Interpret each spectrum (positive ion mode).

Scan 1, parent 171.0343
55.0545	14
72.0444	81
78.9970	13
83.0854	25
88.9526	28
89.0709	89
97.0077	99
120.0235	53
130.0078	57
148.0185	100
Not annotated. Observed at 3.6 min.

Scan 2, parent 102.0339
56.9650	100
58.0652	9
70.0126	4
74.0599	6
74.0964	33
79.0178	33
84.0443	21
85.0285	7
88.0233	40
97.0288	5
No confident match or formula. Observed at 3.6 min.

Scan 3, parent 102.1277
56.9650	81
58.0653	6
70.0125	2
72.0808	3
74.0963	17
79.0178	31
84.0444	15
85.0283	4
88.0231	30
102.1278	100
Composition C6H16N+; not identified further. Some main peaks are unassigned, so the spectrum may be mixed. Observed at 3.6 min.

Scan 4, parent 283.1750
89.0597	100 <C4H9O2+>
107.0702	3
109.0644	2
121.0646	10 <C8H9O+>
130.0863	4
133.0858	39 <C6H13O3+>
149.0961	12 <C10H13O+>
177.1122	5 <C8H17O4+>
[M+H]+ of C12H26O7; probably Hexaethylene glycol, OCCOCCOCCOCCOCCOCCO or a near isomer. (p = 0.79). Observed at 3.7 min.
Chance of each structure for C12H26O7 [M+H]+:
Hexaethylene glycol, OCCOCCOCCOCCOCCOCCO: 0.40
something else: 0.60

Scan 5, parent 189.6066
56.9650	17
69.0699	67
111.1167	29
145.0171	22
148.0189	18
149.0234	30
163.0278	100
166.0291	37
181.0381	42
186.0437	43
Not annotated. Observed at 3.7 min.

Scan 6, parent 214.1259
57.0701	25 <C4H9+ (*CCCC)>
71.0855	21 <C5H11+ (*CCCCC)>
90.9033	11
102.0009	100 <C3H4NOS+>
131.9299	11
141.0004	4
149.9404	54
167.9507	6
172.9564	11
214.1265	57 <precursor>
Likely Octhilinone, CCCCCCCCn1sccc1=O (C11H19NOS, [M+H]+). Class: Heteroaromatic compounds. (p = 0.88). Observed at 3.8 min.
Chance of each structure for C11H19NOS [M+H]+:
Octhilinone, CCCCCCCCn1sccc1=O: 0.88
something else: 0.12

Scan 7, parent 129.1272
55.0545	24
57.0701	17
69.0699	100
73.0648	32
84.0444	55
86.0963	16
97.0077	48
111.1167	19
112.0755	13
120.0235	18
Losses from the precursor: H2O to 111.1167, C4H8 to 73.0648. Low-mass fragments fit 111.1167 C8H15+, 86.0963 C5H12N+, 73.0648 C4H9O+, 69.0699 C5H9+, 57.0701 C4H9+, 55.0545 C4H7+. Possible markers: 86.0963 (leucine or isoleucine immonium). Observed at 3.8 min.

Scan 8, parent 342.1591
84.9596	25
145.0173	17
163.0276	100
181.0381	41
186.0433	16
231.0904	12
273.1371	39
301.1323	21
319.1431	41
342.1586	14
Likely metal adduct ion. (p = 0.57). Observed at 3.8 min.

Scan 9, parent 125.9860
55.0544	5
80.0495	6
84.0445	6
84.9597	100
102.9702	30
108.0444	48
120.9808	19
Reads as calcium adduct ion (CaC3H4NO2+). (p = 0.65). Observed at 3.9 min.

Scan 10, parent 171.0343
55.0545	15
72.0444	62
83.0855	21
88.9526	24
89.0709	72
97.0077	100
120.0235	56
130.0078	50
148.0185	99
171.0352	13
Unknown. Observed at 3.9 min.

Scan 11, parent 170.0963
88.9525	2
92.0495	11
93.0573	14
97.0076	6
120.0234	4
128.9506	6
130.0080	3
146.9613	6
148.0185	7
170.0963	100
Composition C12H12N+; not identified further. Observed at 3.9 min.

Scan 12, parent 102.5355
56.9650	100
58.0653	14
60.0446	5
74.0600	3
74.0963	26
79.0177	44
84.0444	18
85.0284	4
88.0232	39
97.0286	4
No confident match or formula. Observed at 4.1 min.

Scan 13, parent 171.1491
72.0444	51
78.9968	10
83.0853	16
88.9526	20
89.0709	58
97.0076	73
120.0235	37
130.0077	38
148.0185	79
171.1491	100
Ion C9H19N2O+, likely [M+H]+ of C9H18N2O; structure open. Observed at 4.1 min.

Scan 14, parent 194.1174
58.0653	18 <C3H8N+>
59.0731	2
107.0491	7 <C7H7O+ loss of C4H9NO>
111.9683	2
135.0438	67 <C8H7O2+ loss of C3H9N>
138.0657	2
141.9702	3
170.9724	3
176.0698	2
194.1172	100 <precursor>
[M]+ of C11H16NO2; a weak lead is (4-carboxyphenyl)methyl-trimethylazanium, C[N+](C)(C)Cc1ccc(C(=O)O)cc1 or something close to it. (p = 0.52). Observed at 4.2 min.
Chance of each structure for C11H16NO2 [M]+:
(4-carboxyphenyl)methyl-trimethylazanium, C[N+](C)(C)Cc1ccc(C(=O)O)cc1: 0.35
(3-carboxyphenyl)methyl-trimethylazanium, C[N+](C)(C)Cc1cccc(C(=O)O)c1: 0.06
something else: 0.59

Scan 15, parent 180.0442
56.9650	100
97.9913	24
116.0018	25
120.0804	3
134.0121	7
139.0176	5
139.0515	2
Reads as calcium adduct ion (CaC6H10N3O+). (p = 0.90). Observed at 4.2 min.

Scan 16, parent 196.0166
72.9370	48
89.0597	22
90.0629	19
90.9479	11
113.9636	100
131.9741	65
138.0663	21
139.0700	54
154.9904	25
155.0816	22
Reads as iron adduct ion (FeC6H10N3O+). (p = 0.91). Observed at 4.2 min.

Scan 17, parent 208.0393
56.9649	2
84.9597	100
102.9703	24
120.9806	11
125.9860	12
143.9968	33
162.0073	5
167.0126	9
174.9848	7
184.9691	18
Reads as calcium adduct ion (CaC7H10N3O2+). (p = 0.66). Observed at 4.2 min.

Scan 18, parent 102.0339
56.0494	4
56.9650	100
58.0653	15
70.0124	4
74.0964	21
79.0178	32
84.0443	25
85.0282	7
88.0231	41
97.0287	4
Unassigned. Observed at 4.2 min.

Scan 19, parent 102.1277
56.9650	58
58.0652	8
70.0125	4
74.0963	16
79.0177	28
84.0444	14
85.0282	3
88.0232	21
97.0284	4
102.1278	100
Ion C6H16N+, likely [M+H]+ of C6H15N; structure open. Observed at 4.3 min.

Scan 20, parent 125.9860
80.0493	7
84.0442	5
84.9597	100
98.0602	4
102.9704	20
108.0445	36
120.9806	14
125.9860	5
Reads as calcium adduct ion (CaC3H4NO2+). (p = 0.65). Observed at 4.6 min.

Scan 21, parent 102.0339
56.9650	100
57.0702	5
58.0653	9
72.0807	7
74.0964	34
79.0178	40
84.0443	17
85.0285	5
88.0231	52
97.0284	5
Unassigned. Observed at 4.7 min.

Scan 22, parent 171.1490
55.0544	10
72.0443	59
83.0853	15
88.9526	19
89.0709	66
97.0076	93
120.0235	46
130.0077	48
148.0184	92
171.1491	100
Ion C9H19N2O+, likely [M+H]+ of C9H18N2O; structure open. Observed at 4.8 min.

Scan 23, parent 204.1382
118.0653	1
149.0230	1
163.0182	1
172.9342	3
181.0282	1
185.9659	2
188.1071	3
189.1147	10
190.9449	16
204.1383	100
Ion formula probably C13H18NO+. Observed at 4.8 min.

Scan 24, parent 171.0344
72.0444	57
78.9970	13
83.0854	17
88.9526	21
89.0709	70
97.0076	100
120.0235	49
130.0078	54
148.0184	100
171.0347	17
No confident match or formula. Observed at 4.9 min.

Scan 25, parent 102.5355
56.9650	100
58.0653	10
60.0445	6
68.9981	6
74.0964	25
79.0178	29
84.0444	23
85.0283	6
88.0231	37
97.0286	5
Unassigned. Observed at 5.2 min.

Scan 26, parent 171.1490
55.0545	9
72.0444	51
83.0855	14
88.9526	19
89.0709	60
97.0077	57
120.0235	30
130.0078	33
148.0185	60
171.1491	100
Ion C9H19N2O+, likely [M+H]+ of C9H18N2O; structure open. Observed at 5.4 min.

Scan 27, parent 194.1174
58.0653	17 <C3H8N+>
107.0493	5 <C7H7O+ loss of C4H9NO>
111.9679	2
135.0439	65 <C8H7O2+ loss of C3H9N>
138.0661	2
141.9702	3
170.9734	3
176.0702	2
176.0921	2
194.1172	100 <precursor>
[M]+ of C11H16NO2; a weak lead is (4-carboxyphenyl)methyl-trimethylazanium, C[N+](C)(C)Cc1ccc(C(=O)O)cc1 or something close to it. (p = 0.52). Observed at 5.4 min.
Chance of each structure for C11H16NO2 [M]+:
(4-carboxyphenyl)methyl-trimethylazanium, C[N+](C)(C)Cc1ccc(C(=O)O)cc1: 0.34
(3-carboxyphenyl)methyl-trimethylazanium, C[N+](C)(C)Cc1cccc(C(=O)O)c1: 0.06
something else: 0.60

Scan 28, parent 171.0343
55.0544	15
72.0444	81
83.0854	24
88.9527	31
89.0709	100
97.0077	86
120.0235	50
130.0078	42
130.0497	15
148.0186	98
Unassigned. Observed at 5.6 min.

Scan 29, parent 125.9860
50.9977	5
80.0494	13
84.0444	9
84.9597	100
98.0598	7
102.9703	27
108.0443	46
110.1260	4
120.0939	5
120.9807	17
Reads as calcium adduct ion (CaC3H4NO2+). (p = 0.65). Observed at 5.7 min.

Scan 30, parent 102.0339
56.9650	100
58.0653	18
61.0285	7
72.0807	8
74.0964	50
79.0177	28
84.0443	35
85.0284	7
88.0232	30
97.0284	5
Not annotated. Observed at 5.8 min.

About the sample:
Acquired on: Q Exactive Plus
Method: Q Exactive Plus, positive ESI
Run type: blank
Data set: 18 Bacterial Strains 03092020
